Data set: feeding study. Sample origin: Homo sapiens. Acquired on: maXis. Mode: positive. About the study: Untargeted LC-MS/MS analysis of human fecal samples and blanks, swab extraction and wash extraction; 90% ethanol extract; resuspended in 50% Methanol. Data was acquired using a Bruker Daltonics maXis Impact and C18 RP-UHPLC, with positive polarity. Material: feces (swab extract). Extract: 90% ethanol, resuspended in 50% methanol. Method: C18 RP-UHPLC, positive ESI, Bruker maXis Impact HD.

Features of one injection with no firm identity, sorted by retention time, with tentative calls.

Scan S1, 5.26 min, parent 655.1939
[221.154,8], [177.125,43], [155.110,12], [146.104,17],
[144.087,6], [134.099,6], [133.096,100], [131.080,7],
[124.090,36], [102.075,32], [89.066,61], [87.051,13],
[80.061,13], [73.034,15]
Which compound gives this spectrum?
Fragments with one fitting formula: 133.096 C5H13N2O2+, 131.080 C5H11N2O2+. No confident formula. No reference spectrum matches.

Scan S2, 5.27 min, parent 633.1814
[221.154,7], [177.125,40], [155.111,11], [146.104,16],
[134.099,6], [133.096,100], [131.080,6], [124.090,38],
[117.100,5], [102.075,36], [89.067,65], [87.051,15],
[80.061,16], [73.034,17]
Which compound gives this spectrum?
Fragments with one fitting formula: 133.096 C5H13N2O2+, 131.080 C5H11N2O2+. No confident formula. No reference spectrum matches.

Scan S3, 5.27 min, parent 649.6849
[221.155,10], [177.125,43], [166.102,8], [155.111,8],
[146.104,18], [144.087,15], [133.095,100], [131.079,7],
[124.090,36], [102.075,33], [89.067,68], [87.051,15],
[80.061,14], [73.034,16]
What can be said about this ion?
Fragments with one fitting formula: 133.095 C5H13N2O2+, 131.079 C5H11N2O2+. No confident formula. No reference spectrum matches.

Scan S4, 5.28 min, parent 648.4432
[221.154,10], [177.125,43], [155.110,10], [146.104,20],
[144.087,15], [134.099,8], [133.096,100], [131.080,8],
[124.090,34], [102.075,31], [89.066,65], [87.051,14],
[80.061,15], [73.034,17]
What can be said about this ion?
Fragments with one fitting formula: 133.096 C5H13N2O2+, 131.080 C5H11N2O2+. No confident formula. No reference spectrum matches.

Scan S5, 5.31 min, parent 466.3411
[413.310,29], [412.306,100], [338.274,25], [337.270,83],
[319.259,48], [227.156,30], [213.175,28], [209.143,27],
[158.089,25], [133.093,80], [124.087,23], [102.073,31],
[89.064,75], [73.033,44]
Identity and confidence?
Precursor loses 3 H2O to 412.306. No confident formula. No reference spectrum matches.

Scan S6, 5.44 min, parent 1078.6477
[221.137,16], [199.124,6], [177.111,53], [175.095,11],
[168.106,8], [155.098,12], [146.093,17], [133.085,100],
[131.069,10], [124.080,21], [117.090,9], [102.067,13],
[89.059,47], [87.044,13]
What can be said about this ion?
Fragments with one fitting formula: 89.059 C4H9O2+, 87.044 C4H7O2+. Possible markers: 89.059 (polyethylene glycol unit). No confident formula. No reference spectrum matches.

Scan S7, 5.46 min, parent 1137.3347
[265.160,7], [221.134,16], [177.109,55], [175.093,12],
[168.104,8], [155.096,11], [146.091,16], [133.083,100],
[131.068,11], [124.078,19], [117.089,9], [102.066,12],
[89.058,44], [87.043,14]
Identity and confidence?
Fragments with one fitting formula: 89.058 C4H9O2+, 87.043 C4H7O2+. Possible markers: 89.058 (polyethylene glycol unit). No confident formula. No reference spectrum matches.

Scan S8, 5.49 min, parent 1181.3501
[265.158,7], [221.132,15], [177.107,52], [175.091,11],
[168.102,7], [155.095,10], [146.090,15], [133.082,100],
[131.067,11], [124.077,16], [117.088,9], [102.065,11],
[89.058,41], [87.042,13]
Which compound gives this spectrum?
Fragments with one fitting formula: 89.058 C4H9O2+, 87.042 C4H7O2+. Possible markers: 89.058 (polyethylene glycol unit). No confident formula. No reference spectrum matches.

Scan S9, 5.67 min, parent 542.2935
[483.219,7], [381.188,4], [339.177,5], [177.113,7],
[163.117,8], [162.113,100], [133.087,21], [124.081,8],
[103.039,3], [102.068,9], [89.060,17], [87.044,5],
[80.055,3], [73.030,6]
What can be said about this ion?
Fragments with one fitting formula: 89.060 C4H9O2+, 73.030 C3H5O2+. Possible markers: 89.060 (polyethylene glycol unit). No confident formula. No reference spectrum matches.

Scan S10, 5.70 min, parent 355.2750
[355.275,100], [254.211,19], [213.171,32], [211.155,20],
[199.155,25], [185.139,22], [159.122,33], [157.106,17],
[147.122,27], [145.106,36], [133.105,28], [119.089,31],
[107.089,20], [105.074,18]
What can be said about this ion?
No confident formula. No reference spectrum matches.

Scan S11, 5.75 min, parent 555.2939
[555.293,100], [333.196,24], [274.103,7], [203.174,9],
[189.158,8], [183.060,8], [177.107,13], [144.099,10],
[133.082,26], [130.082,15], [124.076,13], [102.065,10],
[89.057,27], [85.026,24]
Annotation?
No confident formula. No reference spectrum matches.

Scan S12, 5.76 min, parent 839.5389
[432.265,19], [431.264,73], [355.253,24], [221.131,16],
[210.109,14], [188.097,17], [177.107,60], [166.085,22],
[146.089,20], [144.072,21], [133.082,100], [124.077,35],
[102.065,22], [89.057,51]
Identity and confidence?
Fragments with one fitting formula: 124.077 C7H10NO+. No confident formula. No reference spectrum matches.

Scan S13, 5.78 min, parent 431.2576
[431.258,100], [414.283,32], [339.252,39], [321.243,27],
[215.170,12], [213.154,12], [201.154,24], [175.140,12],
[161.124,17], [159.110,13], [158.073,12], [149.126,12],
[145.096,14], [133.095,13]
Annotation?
Fragments with one fitting formula: 149.126 C6H17N2O2+. No confident formula. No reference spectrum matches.

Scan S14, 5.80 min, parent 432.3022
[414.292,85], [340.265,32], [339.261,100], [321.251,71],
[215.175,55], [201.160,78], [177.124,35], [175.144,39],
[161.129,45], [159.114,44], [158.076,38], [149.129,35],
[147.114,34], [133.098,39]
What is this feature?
Precursor loses H2O to 414.292. No confident formula. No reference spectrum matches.

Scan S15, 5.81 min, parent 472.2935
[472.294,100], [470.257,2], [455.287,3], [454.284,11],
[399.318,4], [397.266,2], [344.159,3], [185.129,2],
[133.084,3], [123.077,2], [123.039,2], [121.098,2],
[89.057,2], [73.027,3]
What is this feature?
Precursor loses H2O to 454.284. Fragments with one fitting formula: 73.027 C3H5O2+. No confident formula. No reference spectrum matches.

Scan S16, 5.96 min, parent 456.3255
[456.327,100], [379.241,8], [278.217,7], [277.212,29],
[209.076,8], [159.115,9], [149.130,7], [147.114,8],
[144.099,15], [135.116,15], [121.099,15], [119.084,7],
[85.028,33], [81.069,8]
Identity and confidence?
Tentative composition C25H46NO6+. This spectrum alone may not be enough to confirm it.

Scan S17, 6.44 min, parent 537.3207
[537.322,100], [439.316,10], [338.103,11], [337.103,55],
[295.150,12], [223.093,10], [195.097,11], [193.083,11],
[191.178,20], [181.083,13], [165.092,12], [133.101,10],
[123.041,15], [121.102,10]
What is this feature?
Fragments with one fitting formula: 121.102 C9H13+. No confident formula. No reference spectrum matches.

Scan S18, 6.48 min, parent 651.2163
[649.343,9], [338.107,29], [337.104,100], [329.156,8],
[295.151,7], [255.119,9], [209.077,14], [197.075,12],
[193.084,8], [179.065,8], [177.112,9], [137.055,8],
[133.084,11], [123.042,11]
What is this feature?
Tentative composition C36H36NaO10+. This scan alone may not settle the call.
Peak assignments: 137.055 C6H10NaO2+ | 209.077 C9H14NaO4+

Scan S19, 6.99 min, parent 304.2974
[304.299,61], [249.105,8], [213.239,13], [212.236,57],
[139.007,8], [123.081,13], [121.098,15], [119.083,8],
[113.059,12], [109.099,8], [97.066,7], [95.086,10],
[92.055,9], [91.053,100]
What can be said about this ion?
[M]+ of C21H38N; probably Benzododecinium, CCCCCCCCCCCC[N+](C)(C)Cc1ccccc1 or a near isomer. Likely class: Benzene and substituted derivatives. This scan alone may not settle the call.
Candidates for C21H38N [M]+, with the chance of each: 0.90 Benzododecinium, CCCCCCCCCCCC[N+](C)(C)Cc1ccccc1 | 0.10 none of these
Peak assignments: 91.053 C7H7+ | 95.086 C7H11+ | 212.236 C14H30N+ loss of C7H8 | 304.299 C21H38N+ precursor

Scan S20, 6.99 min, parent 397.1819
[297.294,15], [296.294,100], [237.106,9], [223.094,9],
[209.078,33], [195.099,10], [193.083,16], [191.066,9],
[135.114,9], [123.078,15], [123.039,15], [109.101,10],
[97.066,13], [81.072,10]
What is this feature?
Fragments with one fitting formula: 109.101 C8H13+, 97.066 C6H9O+. No confident formula. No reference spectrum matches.

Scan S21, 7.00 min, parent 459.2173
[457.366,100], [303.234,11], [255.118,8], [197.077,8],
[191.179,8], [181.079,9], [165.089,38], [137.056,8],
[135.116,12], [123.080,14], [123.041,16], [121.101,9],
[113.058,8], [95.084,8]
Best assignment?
Precursor loses C12H20O10 to 135.116. Fragments with one fitting formula: 121.101 C9H13+. No confident formula. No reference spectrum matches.

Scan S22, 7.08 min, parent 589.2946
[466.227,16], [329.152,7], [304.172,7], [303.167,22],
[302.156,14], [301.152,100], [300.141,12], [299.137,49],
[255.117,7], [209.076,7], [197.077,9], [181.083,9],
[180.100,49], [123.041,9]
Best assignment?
Tentative composition C33H41N4O6+. This scan alone may not settle the call.
Candidates for C33H40N4O6 [M+H]+, with the chance of each: 0.14 C=CC1=C(C)C(Cc2[nH]c(Cc3[nH]c(CC4NC(=O)C(C)=C4C=C)c(C)c3CCC(=O)O)c(CCC(=O)O)c2C)NC1=O | 0.86 none of these
Peak assignments: 123.041 C2H7N2O4+ | 180.100 C10H14NO2+ | 197.077 C5H13N2O6+ | 209.076 C6H13N2O6+ | 255.117 C20H15+ | 329.152 C23H21O2+ | 466.227 C26H32N3O5+ loss of C7H9NO

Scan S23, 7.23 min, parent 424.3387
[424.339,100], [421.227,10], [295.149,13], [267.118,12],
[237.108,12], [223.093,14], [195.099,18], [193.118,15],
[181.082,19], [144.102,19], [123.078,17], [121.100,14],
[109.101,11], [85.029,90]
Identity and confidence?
Tentative composition C25H46NO4+.

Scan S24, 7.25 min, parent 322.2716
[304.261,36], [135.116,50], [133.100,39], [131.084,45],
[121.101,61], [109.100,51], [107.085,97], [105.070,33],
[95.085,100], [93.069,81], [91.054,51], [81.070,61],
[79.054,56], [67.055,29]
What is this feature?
Tentatively the lipid NAE 18:3 (C20H35NO2, [M+H]+).
Peak assignments: 67.055 C5H7+ | 79.054 C6H7+ | 81.070 C6H9+ | 91.054 C7H7+ | 93.069 C7H9+ | 95.085 C7H11+ | 105.070 C8H9+ | 107.085 C8H11+ | 109.100 C8H13+ | 121.101 C9H13+ | 131.084 C10H11+ loss of C10H25NO2 | 133.100 C10H13+ loss of C10H23NO2 | 135.116 C10H15+ loss of C10H21NO2 | 304.261 C20H34NO+ loss of H2O

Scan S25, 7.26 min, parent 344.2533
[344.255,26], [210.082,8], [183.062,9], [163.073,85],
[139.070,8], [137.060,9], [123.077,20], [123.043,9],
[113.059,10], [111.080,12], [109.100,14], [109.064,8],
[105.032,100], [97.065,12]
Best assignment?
Tentatively the lipid NAE 18:3 (C20H35NO2, [M+Na]+). This ion alone may not settle the call.
Peak assignments: 97.065 C6H9O+ | 111.080 C7H11O+ | 113.059 C6H9O2+ | 123.043 C7H7O2+ | 123.077 C6H12NaO+ | 137.060 C8H9O2+ | 163.073 C8H12NaO2+ loss of C12H23N | 344.255 C20H35NNaO2+ precursor

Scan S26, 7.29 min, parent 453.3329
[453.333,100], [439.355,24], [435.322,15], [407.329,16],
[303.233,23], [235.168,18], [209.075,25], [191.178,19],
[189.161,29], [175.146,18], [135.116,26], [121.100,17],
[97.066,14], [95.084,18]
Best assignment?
Tentative composition C30H45O3+.
Peak assignments: 95.084 C7H11+ | 97.066 C6H9O+ | 121.100 C9H13+ | 135.116 C10H15+ | 175.146 C13H19+ | 189.161 C14H21+ | 191.178 C14H23+ | 235.168 C15H23O2+ | 303.233 C20H31O2+ loss of C10H14O | 407.329 C29H43O+ loss of CH2O2 | 435.322 C30H43O2+ loss of H2O | 453.333 C30H45O3+ precursor

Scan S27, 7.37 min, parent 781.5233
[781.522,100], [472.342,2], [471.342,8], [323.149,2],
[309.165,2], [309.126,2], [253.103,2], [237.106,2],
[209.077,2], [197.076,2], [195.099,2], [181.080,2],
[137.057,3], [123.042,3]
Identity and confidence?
No confident formula. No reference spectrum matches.

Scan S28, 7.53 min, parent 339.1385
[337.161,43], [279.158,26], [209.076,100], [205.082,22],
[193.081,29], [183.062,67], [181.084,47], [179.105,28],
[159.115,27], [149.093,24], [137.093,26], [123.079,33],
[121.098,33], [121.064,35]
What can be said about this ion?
Tentative composition C15H24NaO7+. This spectrum alone may not be enough to confirm it.
Peak assignments: 121.064 C8H9O+ | 137.093 C7H14NaO+ | 149.093 C8H14NaO+ loss of C7H10O6 | 183.062 C7H12NaO4+ loss of C8H12O3 | 193.081 C9H14NaO3+ loss of C6H10O4 | 205.082 C10H14NaO3+ loss of C5H10O4 | 209.076 C9H14NaO4+ loss of C6H10O3

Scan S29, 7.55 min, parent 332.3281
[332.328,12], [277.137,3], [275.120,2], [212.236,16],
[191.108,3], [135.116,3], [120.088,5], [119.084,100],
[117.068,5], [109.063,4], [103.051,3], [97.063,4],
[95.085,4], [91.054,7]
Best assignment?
Tentatively dodecyl-[(4-ethylphenyl)methyl]-dimethylazanium, CCCCCCCCCCCC[N+](C)(C)Cc1ccc(CC)cc1 or a related isomer (C23H42N, [M]+). Likely class: Benzene and substituted derivatives.
Candidates for C23H42N [M]+, with the chance of each: 0.70 dodecyl-[(4-ethylphenyl)methyl]-dimethylazanium, CCCCCCCCCCCC[N+](C)(C)Cc1ccc(CC)cc1 | 0.30 none of these
Peak assignments: 91.054 C7H7+ | 117.068 C9H9+ | 119.084 C9H11+ | 212.236 C14H30N+ loss of C9H12 | 332.328 C23H42N+ precursor
